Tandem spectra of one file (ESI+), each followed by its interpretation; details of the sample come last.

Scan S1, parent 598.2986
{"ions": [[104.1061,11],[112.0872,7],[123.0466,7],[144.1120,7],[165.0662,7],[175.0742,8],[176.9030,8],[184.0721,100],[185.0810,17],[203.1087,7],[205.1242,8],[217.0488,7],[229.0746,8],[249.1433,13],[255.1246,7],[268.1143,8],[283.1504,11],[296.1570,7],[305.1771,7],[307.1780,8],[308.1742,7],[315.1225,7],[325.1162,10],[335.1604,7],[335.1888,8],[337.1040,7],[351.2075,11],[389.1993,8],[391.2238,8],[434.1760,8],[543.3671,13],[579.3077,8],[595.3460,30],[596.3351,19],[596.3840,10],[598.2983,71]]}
Low-mass fragments fit 144.1120 C6H14N3O+, 104.1061 C5H14NO+. RT = 3.8 min

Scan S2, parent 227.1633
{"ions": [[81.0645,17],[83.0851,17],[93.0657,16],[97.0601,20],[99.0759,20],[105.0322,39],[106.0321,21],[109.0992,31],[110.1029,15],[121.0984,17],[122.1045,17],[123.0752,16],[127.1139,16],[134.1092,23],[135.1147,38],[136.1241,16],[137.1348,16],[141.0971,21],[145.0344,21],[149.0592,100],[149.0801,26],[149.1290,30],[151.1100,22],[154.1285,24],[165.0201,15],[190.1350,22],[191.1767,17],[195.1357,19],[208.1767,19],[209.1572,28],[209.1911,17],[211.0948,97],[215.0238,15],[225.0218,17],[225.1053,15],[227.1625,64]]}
Ion formula probably C13H23O3+. This scan alone may not settle the call. Much of the strong signal is not assigned to this ion. RT = 5.3 min

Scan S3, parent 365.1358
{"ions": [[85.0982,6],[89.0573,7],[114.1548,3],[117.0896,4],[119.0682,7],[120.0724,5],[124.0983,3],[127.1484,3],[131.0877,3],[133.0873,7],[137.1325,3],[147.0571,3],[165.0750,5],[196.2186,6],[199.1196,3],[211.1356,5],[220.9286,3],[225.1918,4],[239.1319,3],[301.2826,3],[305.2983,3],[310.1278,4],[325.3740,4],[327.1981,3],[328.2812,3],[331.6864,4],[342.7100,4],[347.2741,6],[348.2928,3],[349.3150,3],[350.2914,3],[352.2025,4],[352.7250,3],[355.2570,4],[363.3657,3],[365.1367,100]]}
Ion formula probably C20H22NaO5+. Another ion of the same compound would help confirm this. RT = 6.6 min

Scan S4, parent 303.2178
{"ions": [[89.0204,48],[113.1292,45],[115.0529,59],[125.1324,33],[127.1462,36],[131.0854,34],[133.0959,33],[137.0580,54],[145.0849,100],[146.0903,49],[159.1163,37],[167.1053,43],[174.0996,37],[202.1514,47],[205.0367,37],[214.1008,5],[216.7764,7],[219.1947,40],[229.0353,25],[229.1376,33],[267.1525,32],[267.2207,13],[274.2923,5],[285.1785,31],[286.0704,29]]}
Low-mass fragments fit 125.1324 C9H17+. RT = 7.6 min

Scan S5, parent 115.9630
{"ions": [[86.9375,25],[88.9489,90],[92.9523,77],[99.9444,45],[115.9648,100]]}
Reads as inorganic or metal-containing ion. Estimated probability 0.65. RT = 10.0 min

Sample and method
Source: Homo sapiens
MS platform: maXis
Preparation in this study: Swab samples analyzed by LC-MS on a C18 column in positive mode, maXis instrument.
Material: skin swab, nose
Method: C18 column, positive mode, maXis
Title: Surferbiome London
